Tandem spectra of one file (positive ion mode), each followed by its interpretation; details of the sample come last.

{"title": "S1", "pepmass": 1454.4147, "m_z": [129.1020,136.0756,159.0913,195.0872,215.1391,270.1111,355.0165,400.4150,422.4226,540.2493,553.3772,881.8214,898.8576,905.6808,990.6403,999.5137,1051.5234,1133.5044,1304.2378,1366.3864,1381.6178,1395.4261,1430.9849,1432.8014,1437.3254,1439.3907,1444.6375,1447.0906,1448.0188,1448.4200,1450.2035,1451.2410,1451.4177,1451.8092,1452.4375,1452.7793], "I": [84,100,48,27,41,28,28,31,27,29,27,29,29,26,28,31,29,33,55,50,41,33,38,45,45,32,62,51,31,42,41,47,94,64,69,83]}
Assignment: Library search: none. No confident formula. Small ions: 159.0913 C10H11N2+, 136.0756 C8H10NO+, 129.1020 C6H13N2O+. It comes off at 1056 s.

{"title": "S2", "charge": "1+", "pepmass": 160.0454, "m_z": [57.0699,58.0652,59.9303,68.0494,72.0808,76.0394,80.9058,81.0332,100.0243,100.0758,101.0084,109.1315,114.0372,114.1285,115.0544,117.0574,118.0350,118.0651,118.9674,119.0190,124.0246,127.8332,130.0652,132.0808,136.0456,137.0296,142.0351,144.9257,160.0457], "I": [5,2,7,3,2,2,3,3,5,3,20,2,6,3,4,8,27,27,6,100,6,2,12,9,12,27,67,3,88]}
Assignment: Probably not a sample metabolite as such: magnesium adduct ion, MgC4H10NO4+. Estimated probability 0.84. It comes off at 1130 s.

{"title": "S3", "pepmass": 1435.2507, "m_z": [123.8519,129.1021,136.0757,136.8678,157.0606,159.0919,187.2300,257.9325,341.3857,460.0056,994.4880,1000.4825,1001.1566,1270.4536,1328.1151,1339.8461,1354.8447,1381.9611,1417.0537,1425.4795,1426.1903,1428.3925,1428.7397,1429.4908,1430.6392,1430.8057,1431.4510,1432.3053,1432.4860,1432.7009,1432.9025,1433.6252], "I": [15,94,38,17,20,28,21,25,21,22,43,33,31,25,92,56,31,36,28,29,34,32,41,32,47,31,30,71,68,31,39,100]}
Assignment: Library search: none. No confident formula. Small ions: 159.0919 C10H11N2+, 157.0606 C6H9N2O3+, 136.0757 C8H10NO+, 129.1021 C6H13N2O+. It comes off at 1059 s.

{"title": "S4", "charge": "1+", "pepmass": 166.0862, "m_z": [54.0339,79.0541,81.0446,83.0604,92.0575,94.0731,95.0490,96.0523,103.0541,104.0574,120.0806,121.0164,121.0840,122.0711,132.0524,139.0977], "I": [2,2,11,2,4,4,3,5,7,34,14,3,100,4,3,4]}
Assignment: The ion is C9H12NO2+. Some main peaks are unassigned, so the spectrum may be mixed. It comes off at 1135 s.

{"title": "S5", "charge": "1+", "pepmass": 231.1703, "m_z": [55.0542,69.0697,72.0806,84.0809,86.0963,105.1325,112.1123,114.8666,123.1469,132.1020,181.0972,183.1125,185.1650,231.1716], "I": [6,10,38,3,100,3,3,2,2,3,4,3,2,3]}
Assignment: Tentatively H-Ile-Val-OH, CCC(C)C(N)C(=O)NC(C(=O)O)C(C)C or a related isomer (C11H22N2O3, [M+H]+). Class: Carboxylic acids and derivatives. Estimated probability 0.56. It comes off at 1127 s.
Candidates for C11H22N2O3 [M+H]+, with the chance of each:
- H-Ile-Val-OH, CCC(C)C(N)C(=O)NC(C(=O)O)C(C)C, p=26%
- Leucylvaline, CC(C)CC(N)C(=O)NC(C(=O)O)C(C)C, p=6%
- other, p=68%
Assigned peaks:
- 231.1716 C11H23N2O3+ precursor
- 86.0963 C5H12N+
- 72.0806 C4H10N+
- 69.0697 C5H9+
- 55.0542 C4H7+

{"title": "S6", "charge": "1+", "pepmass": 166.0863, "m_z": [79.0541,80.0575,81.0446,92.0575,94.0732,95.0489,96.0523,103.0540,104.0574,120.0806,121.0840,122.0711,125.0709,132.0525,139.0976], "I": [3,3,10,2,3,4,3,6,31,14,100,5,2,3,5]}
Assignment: The ion is C9H12NO2+. Some main peaks are unassigned, so the spectrum may be mixed. It comes off at 1188 s.

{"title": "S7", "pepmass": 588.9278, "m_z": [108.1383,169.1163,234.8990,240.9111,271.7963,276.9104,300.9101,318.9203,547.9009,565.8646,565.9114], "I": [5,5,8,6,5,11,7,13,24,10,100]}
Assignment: Likely inorganic or metal-containing ion. Estimated probability 0.80. It comes off at 1075 s.

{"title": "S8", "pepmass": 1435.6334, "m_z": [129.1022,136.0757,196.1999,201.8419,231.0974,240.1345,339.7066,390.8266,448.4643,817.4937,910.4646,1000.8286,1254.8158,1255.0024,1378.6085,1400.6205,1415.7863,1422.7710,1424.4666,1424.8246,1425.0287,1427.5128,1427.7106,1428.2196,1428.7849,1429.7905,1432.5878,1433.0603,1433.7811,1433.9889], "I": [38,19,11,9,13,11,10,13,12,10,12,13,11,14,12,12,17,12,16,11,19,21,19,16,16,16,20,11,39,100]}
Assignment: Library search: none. No confident formula. Small ions: 136.0757 C8H10NO+, 129.1022 C6H13N2O+. It comes off at 1057 s.

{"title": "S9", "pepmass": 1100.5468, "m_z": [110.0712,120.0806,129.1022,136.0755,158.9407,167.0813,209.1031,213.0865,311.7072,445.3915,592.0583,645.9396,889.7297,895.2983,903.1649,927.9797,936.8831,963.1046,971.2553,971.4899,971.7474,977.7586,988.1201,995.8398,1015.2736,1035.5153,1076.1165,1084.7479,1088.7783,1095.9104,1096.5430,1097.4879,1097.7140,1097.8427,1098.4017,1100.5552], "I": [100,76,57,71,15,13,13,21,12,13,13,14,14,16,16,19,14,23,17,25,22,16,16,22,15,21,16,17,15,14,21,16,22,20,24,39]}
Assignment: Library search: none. No confident formula. Small ions: 167.0813 C8H11N2O2+, 136.0755 C8H10NO+, 129.1022 C6H13N2O+, 120.0806 C8H10N+, 110.0712 C5H8N3+. It comes off at 1059 s.

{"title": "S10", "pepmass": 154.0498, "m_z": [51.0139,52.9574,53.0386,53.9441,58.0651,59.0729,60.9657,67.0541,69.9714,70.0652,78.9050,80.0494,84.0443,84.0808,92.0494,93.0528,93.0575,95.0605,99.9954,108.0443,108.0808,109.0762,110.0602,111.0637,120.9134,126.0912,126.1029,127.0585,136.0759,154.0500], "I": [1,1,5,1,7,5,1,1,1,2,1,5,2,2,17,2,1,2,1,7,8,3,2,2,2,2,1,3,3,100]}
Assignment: C7H8NO3+; most likely C7H7NO3 as [M+H]+. No structure assigned. It comes off at 1195 s.

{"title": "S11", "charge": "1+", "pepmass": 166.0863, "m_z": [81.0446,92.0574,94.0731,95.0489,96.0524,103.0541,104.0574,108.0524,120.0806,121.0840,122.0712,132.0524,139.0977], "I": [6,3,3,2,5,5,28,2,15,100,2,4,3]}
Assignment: The ion is C9H12NO2+. Some main peaks are unassigned, so the spectrum may be mixed. It comes off at 1083 s.

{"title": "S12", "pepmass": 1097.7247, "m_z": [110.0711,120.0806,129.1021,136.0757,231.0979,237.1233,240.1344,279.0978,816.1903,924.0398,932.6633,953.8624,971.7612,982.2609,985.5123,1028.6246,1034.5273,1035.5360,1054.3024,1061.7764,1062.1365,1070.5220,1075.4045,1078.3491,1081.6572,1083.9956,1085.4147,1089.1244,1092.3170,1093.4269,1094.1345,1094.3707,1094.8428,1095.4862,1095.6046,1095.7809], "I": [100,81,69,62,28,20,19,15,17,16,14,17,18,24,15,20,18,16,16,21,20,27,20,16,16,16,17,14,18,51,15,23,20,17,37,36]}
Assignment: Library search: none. No confident formula. Small ions: 136.0757 C8H10NO+, 129.1021 C6H13N2O+, 120.0806 C8H10N+, 110.0711 C5H8N3+. It comes off at 1058 s.

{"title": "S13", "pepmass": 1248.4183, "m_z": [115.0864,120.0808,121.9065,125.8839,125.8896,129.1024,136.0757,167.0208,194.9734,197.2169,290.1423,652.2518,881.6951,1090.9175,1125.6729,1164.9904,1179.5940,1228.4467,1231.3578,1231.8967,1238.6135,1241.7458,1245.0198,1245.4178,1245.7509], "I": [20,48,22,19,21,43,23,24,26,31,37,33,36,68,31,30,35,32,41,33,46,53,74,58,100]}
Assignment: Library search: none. No confident formula. Small ions: 136.0757 C8H10NO+, 129.1024 C6H13N2O+, 120.0808 C8H10N+, 115.0864 C5H11N2O+. It comes off at 1059 s.

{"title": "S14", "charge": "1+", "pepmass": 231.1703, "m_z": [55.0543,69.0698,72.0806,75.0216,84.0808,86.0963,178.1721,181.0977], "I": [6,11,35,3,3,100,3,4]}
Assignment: Tentatively H-Ile-Val-OH, CCC(C)C(N)C(=O)NC(C(=O)O)C(C)C or a related isomer (C11H22N2O3, [M+H]+). Estimated probability 0.57. It comes off at 1187 s.
Candidates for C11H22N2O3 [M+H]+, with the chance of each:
- H-Ile-Val-OH, CCC(C)C(N)C(=O)NC(C(=O)O)C(C)C, p=26%
- Leucylvaline, CC(C)CC(N)C(=O)NC(C(=O)O)C(C)C, p=6%
- other, p=68%
Assigned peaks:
- 86.0963 C5H12N+
- 72.0806 C4H10N+
- 69.0698 C5H9+
- 55.0543 C4H7+

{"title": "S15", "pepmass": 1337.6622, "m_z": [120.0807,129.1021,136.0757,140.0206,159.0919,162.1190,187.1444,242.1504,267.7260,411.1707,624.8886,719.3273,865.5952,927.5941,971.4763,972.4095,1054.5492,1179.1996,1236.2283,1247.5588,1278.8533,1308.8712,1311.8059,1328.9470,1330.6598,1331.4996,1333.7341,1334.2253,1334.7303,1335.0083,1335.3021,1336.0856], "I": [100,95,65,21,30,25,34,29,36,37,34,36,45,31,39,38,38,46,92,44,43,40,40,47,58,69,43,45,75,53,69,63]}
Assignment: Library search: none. No confident formula. Small ions: 159.0919 C10H11N2+, 136.0757 C8H10NO+, 129.1021 C6H13N2O+, 120.0807 C8H10N+. It comes off at 1057 s.

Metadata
MS platform: Orbitrap Fusion Lumos
Preparation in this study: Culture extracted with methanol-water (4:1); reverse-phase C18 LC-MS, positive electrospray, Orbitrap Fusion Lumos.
Sample metadata: run type: medium control; extract: methanol-water (4:1); method: C18 reverse phase, positive ESI, Orbitrap Fusion Lumos; treatment: cholic acid and deoxycholic acid without GR-7; material: culture
Dataset: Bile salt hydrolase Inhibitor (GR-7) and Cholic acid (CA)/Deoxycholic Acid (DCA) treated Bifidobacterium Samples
